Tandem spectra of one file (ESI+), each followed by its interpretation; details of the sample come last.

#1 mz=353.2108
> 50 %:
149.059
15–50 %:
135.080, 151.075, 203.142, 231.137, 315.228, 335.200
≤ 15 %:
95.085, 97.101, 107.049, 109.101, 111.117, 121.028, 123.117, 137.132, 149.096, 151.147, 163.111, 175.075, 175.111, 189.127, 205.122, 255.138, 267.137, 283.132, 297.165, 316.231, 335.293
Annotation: Losses from the precursor: H2O to 335.200. Tentative formulas, best first: C23H29O3+ (score 0.89, explains 86%). Under C23H29O3+: assigned ions: 335.200 C23H27O2+, 283.132 C18H19O3+, 267.137 C18H19O2+, 255.138 C17H19O2+, 231.137 C15H19O2+, 205.122 C13H17O2+, 203.142 C14H19O+, 189.127 C13H17O+, 175.111 C12H15O+, 175.075 C11H11O2+, 151.147 C11H19+, 151.075 C9H11O2+, 149.096 C10H13O+, 149.059 C9H9O2+, 135.080 C9H11O+, 123.117 C9H15+, 121.028 C7H5O2+, 109.101 C8H13+, 107.049 C7H7O+, 97.101 C7H13+, 95.085 C7H11+. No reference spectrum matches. Eluted at 1109 s.

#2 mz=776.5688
> 50 %:
133.086 [C6H13O3+]
15–50 %:
117.091 [C6H13O2+], 177.112 [C8H17O4+]
≤ 15 %:
97.101 [C7H13+], 99.116, 111.117 [C8H15+], 113.132, 115.075, 127.148, 131.070 [C6H11O3+], 135.101, 161.117, 169.194, 175.095, 184.074, 213.220, 221.137, 227.200, 257.247, 664.484
Annotation: [M+NH4]+ of C38H78O14; a weak lead is CCCCCCCCCCCCOCCOCCOCCOCCOCCOCCOCCOCCOCCOCCOCCOCCOCCO or something close to it. Eluted at 1066 s.
Structure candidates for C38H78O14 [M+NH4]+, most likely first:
  0.57 CCCCCCCCCCCCOCCOCCOCCOCCOCCOCCOCCOCCOCCOCCOCCOCCOCCO
  0.43 none of these

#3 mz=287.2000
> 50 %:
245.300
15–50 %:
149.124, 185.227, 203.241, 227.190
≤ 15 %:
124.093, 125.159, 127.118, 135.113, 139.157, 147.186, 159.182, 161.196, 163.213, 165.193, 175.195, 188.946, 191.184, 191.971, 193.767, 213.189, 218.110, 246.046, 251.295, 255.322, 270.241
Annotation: Ion formula C19H27O2+; adduct and structure open. A better scan would help confirm this. Much of the strong signal is not assigned to this ion. Eluted at 1077 s.

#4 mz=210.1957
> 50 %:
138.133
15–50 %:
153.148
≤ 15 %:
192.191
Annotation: Ion formula C12H24N3+; adduct and structure open. A better scan would help confirm this. Much of the strong signal is not assigned to this ion. Eluted at 1065 s.

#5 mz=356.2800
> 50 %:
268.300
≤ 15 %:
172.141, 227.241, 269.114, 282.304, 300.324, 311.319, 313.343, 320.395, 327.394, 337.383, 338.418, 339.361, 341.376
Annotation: Tentative formulas, best first: C20H38NO4+ (score 0.12, explains 30%). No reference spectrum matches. Eluted at 1058 s.

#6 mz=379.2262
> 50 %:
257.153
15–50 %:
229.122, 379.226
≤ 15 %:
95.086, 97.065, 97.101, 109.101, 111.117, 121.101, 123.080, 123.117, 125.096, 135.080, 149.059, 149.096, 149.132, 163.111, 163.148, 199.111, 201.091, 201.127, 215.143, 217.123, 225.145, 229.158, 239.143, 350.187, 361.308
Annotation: Tentative formulas, best first: C25H31O3+ (score 0.57, explains 96%). Under C25H31O3+: main product ions: 257.153 C17H21O2+, 229.158 C16H21O+, 229.122 C15H17O2+, 201.127 C14H17O+, 163.111 C11H15O+, 149.059 C9H9O2+, 135.080 C9H11O+. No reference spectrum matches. Eluted at 1051 s.

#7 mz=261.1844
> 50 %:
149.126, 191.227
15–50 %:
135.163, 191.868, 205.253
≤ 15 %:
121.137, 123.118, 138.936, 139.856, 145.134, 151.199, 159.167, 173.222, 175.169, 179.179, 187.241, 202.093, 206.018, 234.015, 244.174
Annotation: Ion formula C17H25O2+; adduct and structure open. A better scan would help confirm this. Much of the strong signal is not assigned to this ion. Eluted at 1086 s.

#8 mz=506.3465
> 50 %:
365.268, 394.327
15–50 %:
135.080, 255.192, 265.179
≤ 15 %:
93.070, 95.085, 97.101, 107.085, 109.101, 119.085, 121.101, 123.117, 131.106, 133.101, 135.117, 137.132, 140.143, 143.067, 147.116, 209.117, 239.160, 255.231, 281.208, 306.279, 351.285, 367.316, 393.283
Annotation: Fragments with one fitting formula: 140.143 C9H18N+, 109.101 C8H13+, 95.085 C7H11+. Formula: undetermined. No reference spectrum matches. Eluted at 1108 s.

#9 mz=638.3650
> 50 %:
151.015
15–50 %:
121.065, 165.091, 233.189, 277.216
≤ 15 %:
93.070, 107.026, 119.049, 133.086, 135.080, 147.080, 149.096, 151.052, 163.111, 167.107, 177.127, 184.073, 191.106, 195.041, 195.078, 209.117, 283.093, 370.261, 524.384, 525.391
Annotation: Tentative formulas, best first: C30H57NO11P+ (score 0.21, explains 97%). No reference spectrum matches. Eluted at 1082 s.

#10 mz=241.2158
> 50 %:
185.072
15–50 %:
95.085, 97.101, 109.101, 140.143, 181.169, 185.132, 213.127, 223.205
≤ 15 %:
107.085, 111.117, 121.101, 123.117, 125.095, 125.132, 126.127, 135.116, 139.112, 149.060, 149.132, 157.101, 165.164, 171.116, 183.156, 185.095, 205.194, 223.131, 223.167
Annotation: C15H29O2+; most likely C15H28O2 as [M+H]+. No structure assigned. Eluted at 1083 s.

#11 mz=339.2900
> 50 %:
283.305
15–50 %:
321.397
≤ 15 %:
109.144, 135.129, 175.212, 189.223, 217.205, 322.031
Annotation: Ion formula probably C21H39O3+. A better scan would help confirm this. Much of the strong signal is not assigned to this ion. Eluted at 1079 s.

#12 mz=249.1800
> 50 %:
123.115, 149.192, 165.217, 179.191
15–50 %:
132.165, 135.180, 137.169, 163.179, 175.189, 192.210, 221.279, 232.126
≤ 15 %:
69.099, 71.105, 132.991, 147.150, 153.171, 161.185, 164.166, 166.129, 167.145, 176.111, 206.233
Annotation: Losses from the precursor: C3H2O3 to 163.179. Fragments with one fitting formula: 147.150 C7H19N2O+. Formula: undetermined. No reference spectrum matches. Eluted at 1052 s.

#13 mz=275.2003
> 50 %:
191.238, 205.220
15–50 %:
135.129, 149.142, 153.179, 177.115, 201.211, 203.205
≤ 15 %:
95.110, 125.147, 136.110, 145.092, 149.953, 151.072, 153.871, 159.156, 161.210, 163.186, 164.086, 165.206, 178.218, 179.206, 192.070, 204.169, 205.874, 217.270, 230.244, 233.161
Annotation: Ion formula C18H27O2+; adduct and structure open. A better scan would help confirm this. Much of the strong signal is not assigned to this ion. Eluted at 1101 s.

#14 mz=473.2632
> 50 %:
134.981 [CH5NaO4P+], 339.289 [C21H39O3+]
15–50 %:
473.262 [C22H43NaO7P+ (precursor)]
≤ 15 %:
95.085, 97.101, 109.101, 111.117, 121.101, 123.117, 135.117, 140.143, 149.059, 149.132, 163.148, 209.018, 247.241, 265.252, 361.158, 361.270 [C21H38NaO3+], 379.281, 416.207, 417.218
Annotation: [M+Na]+ of C22H43O7P; a weak lead is CCCCCCCCC=CCCCCCCCC(=O)OC(CO)COP(=O)(O)OC or something close to it. Class: Glycerophospholipids. Eluted at 1081 s.
Structure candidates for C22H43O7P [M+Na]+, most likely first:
  0.30 CCCCCCCCC=CCCCCCCCC(=O)OCC(O)COP(=O)(O)OC
  0.18 CCCCCCCCC=CCCCCCCCC(=O)OC(CO)COP(=O)(O)OC
  0.52 none of these

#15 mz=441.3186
> 50 %:
121.064 [C8H9O+], 133.086, 165.091 [C10H13O2+]
15–50 %:
140.143, 147.080 [C10H11O+], 209.117 [C12H17O3+], 247.205 [C17H27O+], 291.231 [C19H31O2+], 409.284
≤ 15 %:
93.070 [C7H9+], 95.085 [C7H11+], 109.101 [C8H13+], 123.116 [C9H15+], 135.080 [C9H11O+], 138.127, 149.059 [C9H9O2+], 149.096 [C10H13O+], 149.132, 163.111 [C11H15O+], 167.143, 177.111, 183.062, 227.128, 271.153, 309.239, 315.179 [C16H27O6+], 341.210, 385.235
Annotation: [M+H]+ of C25H44O6; a weak lead is CCCCCCCCCc1ccc(OCCOCCOCCOCCOCCO)cc1 or something close to it. Eluted at 1093 s.
Structure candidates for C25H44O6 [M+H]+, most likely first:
  0.21 CCCCCCCCCc1ccc(OCCOCCOCCOCCOCCO)cc1
  0.09 CCCCCCC(C)(C)c1ccc(OCCOCCOCCOCCOCCO)cc1
  0.04 CCC(C)CCC(CC)c1ccc(OCCOCCOCCOCCOCCO)cc1
  0.66 none of these

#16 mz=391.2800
> 50 %:
137.096 [C9H13O+], 306.180, 373.310, 391.282 [C22H40NaO4+ (precursor)]
15–50 %:
95.085 [C7H11+], 98.096, 109.101 [C8H13+], 121.101 [C9H13+], 123.117 [C9H15+], 133.086, 149.059 [C9H9O2+], 151.111 [C10H15O+], 163.148 [C12H19+], 179.143 [C12H19O+], 261.221 [C18H29O+], 307.117, 307.185, 309.202 [C16H30NaO4+], 333.276 [C20H38NaO2+], 345.314
≤ 15 %:
97.101 [C7H13+], 107.085 [C8H11+], 135.080 [C9H11O+], 135.116 [C10H15+], 139.111 [C9H15O+], 177.127 [C12H17O+], 219.173 [C15H23O+], 269.153
Annotation: C22H40NaO4+; most likely C22H40O4 as [M+Na]+. No structure assigned. Eluted at 1094 s.

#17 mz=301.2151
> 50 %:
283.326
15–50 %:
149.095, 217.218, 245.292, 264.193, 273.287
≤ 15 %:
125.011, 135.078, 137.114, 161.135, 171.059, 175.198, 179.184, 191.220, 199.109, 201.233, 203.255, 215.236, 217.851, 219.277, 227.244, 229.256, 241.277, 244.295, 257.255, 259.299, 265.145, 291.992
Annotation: Ion formula probably C20H29O2+. Much of the strong signal is not assigned to this ion. Eluted at 1070 s.

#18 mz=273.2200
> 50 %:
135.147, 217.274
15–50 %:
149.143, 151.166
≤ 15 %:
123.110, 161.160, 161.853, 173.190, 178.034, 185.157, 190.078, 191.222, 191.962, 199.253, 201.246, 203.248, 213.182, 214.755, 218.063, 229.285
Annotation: Ion formula C19H29O+; adduct and structure open. A better scan would help confirm this. Much of the strong signal is not assigned to this ion. Eluted at 1071 s.

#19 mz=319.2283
> 50 %:
149.059 [C9H9O2+]
15–50 %:
135.080 [C9H11O+], 137.132 [C10H17+], 301.215 [C20H29O2+], 319.225 [C20H31O3+ (precursor)]
≤ 15 %:
95.085, 97.101, 109.101 [C8H13+], 121.028, 121.101, 123.117 [C9H15+], 127.075, 141.091, 149.096, 151.148, 155.143, 161.132, 165.091 [C10H13O2+], 175.111, 179.143, 189.127, 191.106, 197.153, 203.143, 245.153, 251.177, 283.206, 301.292
Annotation: Ion formula probably C20H31O3+. Eluted at 1115 s.

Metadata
Source: Homo sapiens
Instrument: LTQ Orbitrap Velos
Preparation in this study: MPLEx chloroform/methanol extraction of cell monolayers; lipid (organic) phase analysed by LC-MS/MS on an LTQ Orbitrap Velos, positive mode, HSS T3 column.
Treatment: mock infection
Time: 0 h
Material: primary human airway epithelial cells
Method: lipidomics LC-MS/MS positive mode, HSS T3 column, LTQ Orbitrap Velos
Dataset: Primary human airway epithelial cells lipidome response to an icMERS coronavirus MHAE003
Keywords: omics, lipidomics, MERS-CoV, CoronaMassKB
